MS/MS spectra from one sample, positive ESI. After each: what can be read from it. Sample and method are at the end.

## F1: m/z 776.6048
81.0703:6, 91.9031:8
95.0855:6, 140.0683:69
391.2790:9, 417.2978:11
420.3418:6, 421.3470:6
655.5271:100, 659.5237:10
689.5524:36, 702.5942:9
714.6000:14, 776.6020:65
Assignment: Fragments with one fitting formula: 95.0855 C7H11+, 81.0703 C6H9+. tR 595 s.

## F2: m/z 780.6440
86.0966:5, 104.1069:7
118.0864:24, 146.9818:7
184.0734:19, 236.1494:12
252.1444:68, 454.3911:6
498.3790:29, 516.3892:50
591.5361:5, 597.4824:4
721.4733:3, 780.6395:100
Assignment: Fragments with one fitting formula: 118.0864 C5H12NO2+, 104.1069 C5H14NO+, 86.0966 C5H12N+. tR 596 s.

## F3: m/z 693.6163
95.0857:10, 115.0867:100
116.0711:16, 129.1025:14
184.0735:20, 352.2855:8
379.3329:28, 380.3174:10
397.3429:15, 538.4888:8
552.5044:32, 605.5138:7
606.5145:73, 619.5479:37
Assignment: Ion C42H81N2O5+, likely [M+H]+ of C42H80N2O5; structure open. Likely class: Carboxylic acids and derivatives. A better scan would help confirm this. (p = 0.85). tR 596 s.
Peaks:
  95.0857 = C7H11+
  115.0867 = C5H11N2O+
  116.0711 = C5H10NO2+
  129.1025 = C6H13N2O+
  184.0735 = C9H12O4+•
  352.2855 = C21H38NO3+
  379.3329 = C23H43N2O2+
  380.3174 = C23H42NO3+
  397.3429 = C23H45N2O3+
  605.5138 = C38H69O5+ loss of C4H12N2
  606.5145 = C37H68NO5+ loss of C5H13N
Chance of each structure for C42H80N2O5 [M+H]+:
  CCCCCCCCC=CCCCCCCCC(=O)OC(CCCCCCCCCC)CCCCCCCC(=O)NC(CCCN)C(=O)O, p=0.12
  CCCCCCCCC=CCCCCCCCC(=O)OC(CCCCCCCCCCCCCCCC)CC(=O)NC(CCCN)C(=O)O (in silico), p=0.05
  CCCCCCCCCCCCCCCC(CC(=O)NC(CCCN)C(=O)O)OC(=O)CCCCCCCCCC1CC1CCCCCC, p=0.04
  not listed, p=0.79

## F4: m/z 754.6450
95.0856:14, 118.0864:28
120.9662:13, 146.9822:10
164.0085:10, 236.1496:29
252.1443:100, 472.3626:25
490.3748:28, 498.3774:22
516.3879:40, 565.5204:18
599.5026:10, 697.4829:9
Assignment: Fragments with one fitting formula: 118.0864 C5H12NO2+, 95.0856 C7H11+. tR 597 s.

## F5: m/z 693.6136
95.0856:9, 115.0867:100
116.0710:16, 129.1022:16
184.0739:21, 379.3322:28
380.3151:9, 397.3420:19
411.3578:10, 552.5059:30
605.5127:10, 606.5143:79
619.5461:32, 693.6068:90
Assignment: Fragments with one fitting formula: 116.0710 C5H10NO2+, 115.0867 C5H11N2O+, 95.0856 C7H11+. Ranked ion formulas (unconfirmed): C42H81N2O5+, score 0.21. tR 597 s.

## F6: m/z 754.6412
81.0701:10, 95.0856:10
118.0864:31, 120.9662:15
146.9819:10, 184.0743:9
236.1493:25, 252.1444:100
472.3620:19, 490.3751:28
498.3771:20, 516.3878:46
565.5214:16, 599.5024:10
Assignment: Fragments with one fitting formula: 118.0864 C5H12NO2+, 95.0856 C7H11+, 81.0701 C6H9+. tR 598 s.

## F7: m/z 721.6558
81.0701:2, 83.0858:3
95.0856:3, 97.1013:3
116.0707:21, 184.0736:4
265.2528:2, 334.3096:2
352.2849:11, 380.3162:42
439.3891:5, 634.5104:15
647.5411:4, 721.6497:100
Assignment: Fragments with one fitting formula: 116.0707 C5H10NO2+, 97.1013 C7H13+, 95.0856 C7H11+, 83.0858 C6H11+, 81.0701 C6H9+. tR 599 s.

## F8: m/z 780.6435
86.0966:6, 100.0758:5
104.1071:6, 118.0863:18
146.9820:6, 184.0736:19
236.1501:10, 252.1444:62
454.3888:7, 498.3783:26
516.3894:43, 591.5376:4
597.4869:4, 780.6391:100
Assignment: Fragments with one fitting formula: 118.0863 C5H12NO2+, 104.1071 C5H14NO+, 86.0966 C5H12N+. tR 601 s.

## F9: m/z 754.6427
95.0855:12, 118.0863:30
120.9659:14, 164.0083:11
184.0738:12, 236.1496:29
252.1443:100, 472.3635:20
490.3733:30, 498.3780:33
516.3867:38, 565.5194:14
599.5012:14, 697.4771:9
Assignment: Fragments with one fitting formula: 118.0863 C5H12NO2+, 95.0855 C7H11+. tR 602 s.

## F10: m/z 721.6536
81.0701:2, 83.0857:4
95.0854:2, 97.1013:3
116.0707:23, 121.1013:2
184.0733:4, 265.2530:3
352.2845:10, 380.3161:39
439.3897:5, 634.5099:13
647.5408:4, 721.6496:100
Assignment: Fragments with one fitting formula: 121.1013 C9H13+, 116.0707 C5H10NO2+, 97.1013 C7H13+, 95.0854 C7H11+, 83.0857 C6H11+, 81.0701 C6H9+. tR 602 s.

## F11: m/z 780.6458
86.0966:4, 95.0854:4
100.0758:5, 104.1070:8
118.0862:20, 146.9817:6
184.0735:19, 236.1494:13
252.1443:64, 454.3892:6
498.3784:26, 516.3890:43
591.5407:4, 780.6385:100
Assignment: Fragments with one fitting formula: 118.0862 C5H12NO2+, 104.1070 C5H14NO+, 95.0854 C7H11+, 86.0966 C5H12N+. tR 602 s.

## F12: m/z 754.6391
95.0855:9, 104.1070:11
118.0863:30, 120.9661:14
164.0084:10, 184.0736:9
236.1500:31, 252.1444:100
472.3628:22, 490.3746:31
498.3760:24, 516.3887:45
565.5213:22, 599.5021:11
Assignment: Fragments with one fitting formula: 118.0863 C5H12NO2+, 104.1070 C5H14NO+, 95.0855 C7H11+. tR 602 s.

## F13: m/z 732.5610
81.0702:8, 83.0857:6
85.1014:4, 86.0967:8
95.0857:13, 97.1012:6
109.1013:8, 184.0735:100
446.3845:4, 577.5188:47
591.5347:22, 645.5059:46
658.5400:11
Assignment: Fragments with one fitting formula: 109.1013 C8H13+, 97.1012 C7H13+, 95.0857 C7H11+, 86.0967 C5H12N+, 83.0857 C6H11+, 81.0702 C6H9+. tR 603 s.

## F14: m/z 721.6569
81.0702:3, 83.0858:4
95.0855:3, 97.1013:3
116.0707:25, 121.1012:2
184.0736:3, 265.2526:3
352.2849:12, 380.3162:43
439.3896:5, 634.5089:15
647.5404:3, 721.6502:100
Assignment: Fragments with one fitting formula: 121.1012 C9H13+, 116.0707 C5H10NO2+, 97.1013 C7H13+, 95.0855 C7H11+, 83.0858 C6H11+, 81.0702 C6H9+. tR 606 s.

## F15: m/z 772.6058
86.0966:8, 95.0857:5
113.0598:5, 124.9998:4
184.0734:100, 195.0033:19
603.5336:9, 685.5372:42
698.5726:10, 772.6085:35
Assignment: Fragments with one fitting formula: 95.0857 C7H11+, 86.0966 C5H12N+. tR 606 s.

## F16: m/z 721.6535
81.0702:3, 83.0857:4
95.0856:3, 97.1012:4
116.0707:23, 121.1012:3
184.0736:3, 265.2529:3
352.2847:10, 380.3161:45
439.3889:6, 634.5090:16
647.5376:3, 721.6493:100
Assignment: Fragments with one fitting formula: 121.1012 C9H13+, 116.0707 C5H10NO2+, 97.1012 C7H13+, 95.0856 C7H11+, 83.0857 C6H11+, 81.0702 C6H9+. tR 607 s.

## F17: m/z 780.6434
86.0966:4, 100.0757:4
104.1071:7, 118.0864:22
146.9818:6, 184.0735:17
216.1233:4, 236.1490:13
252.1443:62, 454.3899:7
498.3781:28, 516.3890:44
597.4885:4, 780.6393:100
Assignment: Fragments with one fitting formula: 118.0864 C5H12NO2+, 104.1071 C5H14NO+, 86.0966 C5H12N+. tR 607 s.

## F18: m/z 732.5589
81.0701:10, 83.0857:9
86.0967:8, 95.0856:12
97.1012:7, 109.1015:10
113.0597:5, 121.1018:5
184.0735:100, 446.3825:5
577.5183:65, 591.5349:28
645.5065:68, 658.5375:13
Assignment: Tentative composition C40H79NO8P+. A better scan would help confirm this. (p = 0.58). tR 607 s.
Peaks:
  81.0701 = C6H9+
  83.0857 = C6H11+
  86.0967 = C5H12N+
  95.0856 = C7H11+
  97.1012 = C7H13+
  109.1015 = C8H13+
  113.0597 = C6H9O2+
  121.1018 = C9H13+
  184.0735 = C5H15NO4P+
  446.3825 = C25H52NO5+
  577.5183 = C37H69O4+
  591.5349 = C38H71O4+

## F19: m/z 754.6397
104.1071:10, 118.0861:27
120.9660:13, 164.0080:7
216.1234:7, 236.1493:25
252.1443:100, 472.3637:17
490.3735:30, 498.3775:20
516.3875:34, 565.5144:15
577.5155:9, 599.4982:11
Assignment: Fragments with one fitting formula: 118.0861 C5H12NO2+, 104.1071 C5H14NO+. tR 608 s.

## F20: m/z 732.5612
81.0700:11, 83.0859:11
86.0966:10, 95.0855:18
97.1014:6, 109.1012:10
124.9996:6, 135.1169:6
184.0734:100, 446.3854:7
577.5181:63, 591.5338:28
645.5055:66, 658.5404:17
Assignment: Fragments with one fitting formula: 135.1169 C10H15+, 109.1012 C8H13+, 97.1014 C7H13+, 95.0855 C7H11+, 86.0966 C5H12N+, 83.0859 C6H11+, 81.0700 C6H9+. tR 608 s.

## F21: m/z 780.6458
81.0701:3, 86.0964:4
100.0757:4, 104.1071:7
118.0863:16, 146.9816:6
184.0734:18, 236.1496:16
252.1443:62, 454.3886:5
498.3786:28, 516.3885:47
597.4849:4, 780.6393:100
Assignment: Fragments with one fitting formula: 118.0863 C5H12NO2+, 104.1071 C5H14NO+, 86.0964 C5H12N+, 81.0701 C6H9+. tR 611 s.

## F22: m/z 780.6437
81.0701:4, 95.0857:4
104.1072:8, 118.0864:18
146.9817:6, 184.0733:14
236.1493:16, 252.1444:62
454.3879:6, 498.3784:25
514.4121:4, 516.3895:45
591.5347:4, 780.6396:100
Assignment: Fragments with one fitting formula: 118.0864 C5H12NO2+, 104.1072 C5H14NO+, 95.0857 C7H11+, 81.0701 C6H9+. tR 612 s.

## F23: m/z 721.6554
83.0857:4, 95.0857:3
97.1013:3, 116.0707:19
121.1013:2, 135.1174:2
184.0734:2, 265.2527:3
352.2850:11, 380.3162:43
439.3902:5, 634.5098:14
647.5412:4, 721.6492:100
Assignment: Fragments with one fitting formula: 121.1013 C9H13+, 116.0707 C5H10NO2+, 97.1013 C7H13+, 95.0857 C7H11+, 83.0857 C6H11+. tR 612 s.

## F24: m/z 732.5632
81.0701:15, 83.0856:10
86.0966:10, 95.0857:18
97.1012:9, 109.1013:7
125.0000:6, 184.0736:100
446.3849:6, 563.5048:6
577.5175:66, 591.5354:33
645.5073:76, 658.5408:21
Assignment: Fragments with one fitting formula: 109.1013 C8H13+, 97.1012 C7H13+, 95.0857 C7H11+, 86.0966 C5H12N+, 83.0856 C6H11+, 81.0701 C6H9+. tR 613 s.

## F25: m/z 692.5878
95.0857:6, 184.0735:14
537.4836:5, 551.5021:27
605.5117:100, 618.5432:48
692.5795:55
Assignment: Fragments with one fitting formula: 95.0857 C7H11+. Ranked ion formulas (unconfirmed): C42H78NO6+, score 0.16. tR 613 s.

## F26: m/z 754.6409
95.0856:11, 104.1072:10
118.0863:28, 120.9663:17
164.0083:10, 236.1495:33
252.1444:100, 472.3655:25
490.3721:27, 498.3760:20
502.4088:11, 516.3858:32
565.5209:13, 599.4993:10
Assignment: Fragments with one fitting formula: 118.0863 C5H12NO2+, 104.1072 C5H14NO+, 95.0856 C7H11+. tR 613 s.

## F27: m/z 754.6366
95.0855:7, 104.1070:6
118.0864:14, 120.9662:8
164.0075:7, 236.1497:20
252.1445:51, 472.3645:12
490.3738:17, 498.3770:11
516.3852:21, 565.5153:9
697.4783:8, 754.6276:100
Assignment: Fragments with one fitting formula: 118.0864 C5H12NO2+, 104.1070 C5H14NO+, 95.0855 C7H11+. tR 614 s.

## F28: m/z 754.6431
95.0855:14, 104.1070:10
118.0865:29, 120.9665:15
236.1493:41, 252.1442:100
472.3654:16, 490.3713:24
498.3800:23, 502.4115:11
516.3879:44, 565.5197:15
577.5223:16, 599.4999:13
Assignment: Fragments with one fitting formula: 118.0865 C5H12NO2+, 104.1070 C5H14NO+, 95.0855 C7H11+. tR 614 s.

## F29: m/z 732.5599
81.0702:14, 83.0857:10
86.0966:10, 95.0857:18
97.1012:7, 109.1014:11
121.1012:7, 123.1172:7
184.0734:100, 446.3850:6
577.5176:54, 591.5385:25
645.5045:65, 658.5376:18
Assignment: Tentative composition C40H79NO8P+. A better scan would help confirm this. (p = 0.68). tR 614 s.
Peaks:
  81.0702 = C6H9+
  83.0857 = C6H11+
  86.0966 = C5H12N+
  95.0857 = C7H11+
  97.1012 = C7H13+
  109.1014 = C8H13+
  121.1012 = C9H13+
  123.1172 = C9H15+
  184.0734 = C5H15NO4P+
  446.3850 = C25H52NO5+
  577.5176 = C37H69O4+
  591.5385 = C38H71O4+

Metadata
Acquired on: Q Exactive
Run type: blank
Study: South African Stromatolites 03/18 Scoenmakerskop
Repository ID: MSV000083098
